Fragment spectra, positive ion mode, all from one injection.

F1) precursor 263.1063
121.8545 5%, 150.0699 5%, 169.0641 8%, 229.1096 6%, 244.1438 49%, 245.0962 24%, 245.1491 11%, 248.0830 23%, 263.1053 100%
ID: Ion formula probably C18H15O2+. Observed at 186 s.

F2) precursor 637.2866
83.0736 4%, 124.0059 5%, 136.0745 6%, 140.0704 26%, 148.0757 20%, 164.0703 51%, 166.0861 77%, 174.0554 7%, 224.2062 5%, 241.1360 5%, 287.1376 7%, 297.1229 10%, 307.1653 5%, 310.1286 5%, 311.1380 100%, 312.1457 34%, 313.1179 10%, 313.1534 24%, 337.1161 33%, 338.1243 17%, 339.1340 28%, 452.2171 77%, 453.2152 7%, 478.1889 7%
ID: Ion formula probably C33H41N4O9+. A better scan would help confirm this. Observed at 186 s.
Peaks:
  m/z 140.0704 C7H10NO2+
  m/z 148.0757 C9H10NO+
  m/z 164.0703 C9H10NO2+
  m/z 166.0861 C9H12NO2+
  m/z 174.0554 C10H8NO2+
  m/z 287.1376 C16H19N2O3+
  m/z 297.1229 C17H17N2O3+
  m/z 307.1653 C16H23N2O4+
  m/z 310.1286 C15H20NO6+
  m/z 311.1380 C18H19N2O3+
  m/z 312.1457 C18H20N2O3+•
  m/z 313.1179 C17H17N2O4+
  m/z 313.1534 C18H21N2O3+
  m/z 337.1161 C16H19NO7+•
  m/z 338.1243 C16H20NO7+
  m/z 339.1340 C19H19N2O4+
  m/z 452.2171 C25H30N3O5+
  m/z 453.2152 C29H29N2O3+

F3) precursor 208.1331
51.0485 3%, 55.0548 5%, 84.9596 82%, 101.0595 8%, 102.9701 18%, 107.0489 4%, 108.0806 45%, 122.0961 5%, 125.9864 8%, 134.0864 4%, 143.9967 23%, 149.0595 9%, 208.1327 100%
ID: The ion is C12H18NO2+. A better scan would help confirm this. Observed at 186 s.

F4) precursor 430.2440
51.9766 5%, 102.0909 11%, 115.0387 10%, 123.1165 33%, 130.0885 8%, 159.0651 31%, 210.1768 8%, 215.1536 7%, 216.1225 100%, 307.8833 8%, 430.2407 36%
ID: [M+H]+ of C21H35NO8, probably COC(=O)CCC(=O)OCCN1C(C)(C)CC(OC(=O)CCC(=O)OC)CC1(C)C. Observed at 188 s.
Peaks:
  m/z 102.0909 C5H12NO+
  m/z 115.0387 C5H7O3+ (piece *C(=O)CCC(=O)OC)
  m/z 123.1165 C9H15+
  m/z 159.0651 C7H11O4+ (piece *CCOC(=O)CCC(=O)OC)
  m/z 216.1225 C10H18NO4+
  m/z 430.2407 C21H36NO8+ (precursor)
Ranked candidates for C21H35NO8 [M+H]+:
  0.75 COC(=O)CCC(=O)OCCN1C(C)(C)CC(OC(=O)CCC(=O)OC)CC1(C)C
  0.25 not listed

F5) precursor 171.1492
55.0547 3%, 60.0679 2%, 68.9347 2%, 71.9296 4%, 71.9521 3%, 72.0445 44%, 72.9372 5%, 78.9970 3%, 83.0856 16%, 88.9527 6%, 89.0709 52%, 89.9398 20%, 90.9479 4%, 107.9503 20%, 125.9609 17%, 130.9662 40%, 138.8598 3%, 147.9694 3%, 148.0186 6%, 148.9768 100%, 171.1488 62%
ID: Ion formula probably C9H19N2O+. Observed at 188 s.

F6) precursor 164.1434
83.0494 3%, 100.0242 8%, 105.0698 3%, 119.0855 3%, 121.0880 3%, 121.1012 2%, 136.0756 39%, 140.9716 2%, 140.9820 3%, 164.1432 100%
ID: Ion formula probably C11H18N+. Observed at 191 s.

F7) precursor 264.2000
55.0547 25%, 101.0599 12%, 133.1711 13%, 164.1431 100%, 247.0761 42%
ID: Low-mass fragments fit 55.0547 C4H7+. Observed at 191 s.

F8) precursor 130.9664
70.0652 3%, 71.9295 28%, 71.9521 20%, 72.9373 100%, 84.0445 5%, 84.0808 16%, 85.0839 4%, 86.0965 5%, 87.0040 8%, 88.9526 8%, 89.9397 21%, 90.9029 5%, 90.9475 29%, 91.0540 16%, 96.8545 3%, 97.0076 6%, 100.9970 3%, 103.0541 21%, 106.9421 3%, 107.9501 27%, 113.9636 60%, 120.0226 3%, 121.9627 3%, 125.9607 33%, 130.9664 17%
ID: Reads as inorganic or metal-containing ion. Observed at 192 s.

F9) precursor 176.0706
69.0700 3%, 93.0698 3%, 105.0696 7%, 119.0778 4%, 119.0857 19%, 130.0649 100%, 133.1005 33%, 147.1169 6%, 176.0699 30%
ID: Tentatively Indole-3-acetic acid, O=C(O)Cc1c[nH]c2ccccc12 (C10H9NO2, [M+H]+). Likely class: Indoles and derivatives. Observed at 193 s.
Peaks:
  m/z 105.0696 C8H9+ (loss of C2HNO2)
  m/z 130.0649 C9H8N+ (loss of CH2O2)
  m/z 176.0699 C10H10NO2+ (precursor)
Ranked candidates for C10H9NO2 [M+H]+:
  0.62 Indole-3-acetic acid, O=C(O)Cc1c[nH]c2ccccc12
  0.38 not listed

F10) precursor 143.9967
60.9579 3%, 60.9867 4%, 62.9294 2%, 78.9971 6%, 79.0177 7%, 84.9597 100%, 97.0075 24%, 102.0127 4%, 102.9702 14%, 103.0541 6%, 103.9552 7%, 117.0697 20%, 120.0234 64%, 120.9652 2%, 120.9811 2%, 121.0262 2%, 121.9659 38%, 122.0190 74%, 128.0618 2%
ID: Low-mass fragments fit 79.0177 C5H3O+. Observed at 195 s.

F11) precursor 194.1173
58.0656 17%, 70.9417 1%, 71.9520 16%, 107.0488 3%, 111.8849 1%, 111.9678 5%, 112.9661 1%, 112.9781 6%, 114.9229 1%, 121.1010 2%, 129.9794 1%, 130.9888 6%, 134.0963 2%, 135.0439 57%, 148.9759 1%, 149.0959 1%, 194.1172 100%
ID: Likely formula C11H16NO2 ([M]+, ion C11H16NO2+). Observed at 199 s.
Peaks:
  m/z 58.0656 C3H8N+
  m/z 107.0488 C7H7O+ (loss of C4H9NO)
  m/z 135.0439 C8H7O2+ (loss of C3H9N)
  m/z 194.1172 C11H16NO2+ (precursor)
Ranked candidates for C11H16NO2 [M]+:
  0.48 (4-carboxyphenyl)methyl-trimethylazanium, C[N+](C)(C)Cc1ccc(C(=O)O)cc1
  0.03 (3-carboxyphenyl)methyl-trimethylazanium, C[N+](C)(C)Cc1cccc(C(=O)O)c1
  0.49 not listed

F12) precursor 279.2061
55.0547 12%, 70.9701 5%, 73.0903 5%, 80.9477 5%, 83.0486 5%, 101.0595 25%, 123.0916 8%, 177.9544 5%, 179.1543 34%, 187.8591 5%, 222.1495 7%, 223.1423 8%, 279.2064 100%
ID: Ion formula probably C16H27N2O2+. Observed at 200 s.
Peaks:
  m/z 55.0547 C4H7+
  m/z 83.0486 C5H7O+
  m/z 101.0595 C5H9O2+
  m/z 123.0916 C7H11N2+
  m/z 179.1543 C11H19N2+
  m/z 222.1495 C13H20NO2+ (loss of C3H7N)
  m/z 279.2064 C16H27N2O2+ (precursor)

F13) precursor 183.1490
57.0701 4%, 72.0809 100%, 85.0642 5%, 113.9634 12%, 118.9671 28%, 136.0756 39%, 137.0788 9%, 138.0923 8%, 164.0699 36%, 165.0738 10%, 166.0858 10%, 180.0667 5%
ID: The ion is C10H19N2O+. Observed at 200 s.

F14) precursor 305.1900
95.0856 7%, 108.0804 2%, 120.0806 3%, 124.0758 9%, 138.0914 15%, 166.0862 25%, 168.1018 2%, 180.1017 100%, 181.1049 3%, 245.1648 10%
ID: Low-mass fragments fit 95.0856 C7H11+. Observed at 201 s.

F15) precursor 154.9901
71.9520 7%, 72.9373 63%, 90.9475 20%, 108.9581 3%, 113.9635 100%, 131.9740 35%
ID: Reads as inorganic or metal-containing ion. Observed at 209 s.

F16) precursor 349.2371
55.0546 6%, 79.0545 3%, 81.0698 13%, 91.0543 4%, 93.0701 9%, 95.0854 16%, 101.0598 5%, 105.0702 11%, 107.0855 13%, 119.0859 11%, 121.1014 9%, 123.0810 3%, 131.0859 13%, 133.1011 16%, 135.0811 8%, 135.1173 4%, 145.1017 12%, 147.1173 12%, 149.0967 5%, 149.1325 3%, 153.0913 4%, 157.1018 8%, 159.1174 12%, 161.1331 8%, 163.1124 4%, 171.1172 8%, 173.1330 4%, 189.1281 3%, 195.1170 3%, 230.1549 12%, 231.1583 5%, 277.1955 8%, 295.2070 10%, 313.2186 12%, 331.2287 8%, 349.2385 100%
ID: Likely Alfadolone, CC12CC(=O)C3C(CCC4CC(O)CCC43C)C1CCC2C(=O)CO or a close isomer (C21H32O4, [M+H]+). Observed at 211 s.
Peaks:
  m/z 55.0546 C4H7+
  m/z 79.0545 C6H7+
  m/z 81.0698 C6H9+
  m/z 91.0543 C7H7+
  m/z 93.0701 C7H9+
  m/z 95.0854 C7H11+
  m/z 101.0598 C5H9O2+
  m/z 105.0702 C8H9+
  m/z 107.0855 C8H11+
  m/z 119.0859 C9H11+
  m/z 121.1014 C9H13+
  m/z 123.0810 C8H11O+
  m/z 131.0859 C10H11+
  m/z 133.1011 C10H13+
  m/z 135.0811 C9H11O+
  m/z 135.1173 C10H15+
  m/z 145.1017 C11H13+
  m/z 147.1173 C11H15+
  m/z 149.0967 C10H13O+
  m/z 149.1325 C11H17+
  m/z 153.0913 C9H13O2+
  m/z 157.1018 C12H13+
  m/z 159.1174 C12H15+
  m/z 161.1331 C12H17+
  m/z 163.1124 C11H15O+
  m/z 171.1172 C13H15+
  m/z 173.1330 C13H17+
  m/z 277.1955 C21H25+ (loss of H8O4)
  m/z 349.2385 C21H33O4+ (precursor)
Ranked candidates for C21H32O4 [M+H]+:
  0.33 Alfadolone, CC12CC(=O)C3C(CCC4CC(O)CCC43C)C1CCC2C(=O)CO
  0.07 CC1(O)CCC2C(CCC3C2C(=O)CC2(C)C(C(=O)CO)CCC32)C1
  0.07 CC12CC(=O)C3C(CCC4CC(O)CCC43C)C1CCC2CC(=O)O
  0.05 CC(=O)C1CCC2C3CCC4CC(O)C(O)CC4(C)C3C(=O)CC12C
  0.48 not listed

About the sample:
Organism: Rattus
Instrument: Q Exactive
Preparation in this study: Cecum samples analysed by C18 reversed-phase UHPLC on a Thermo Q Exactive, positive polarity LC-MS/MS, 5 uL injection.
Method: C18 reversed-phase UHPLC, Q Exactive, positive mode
Material: cecum
Dataset: SEED - Rat Cecum
Repository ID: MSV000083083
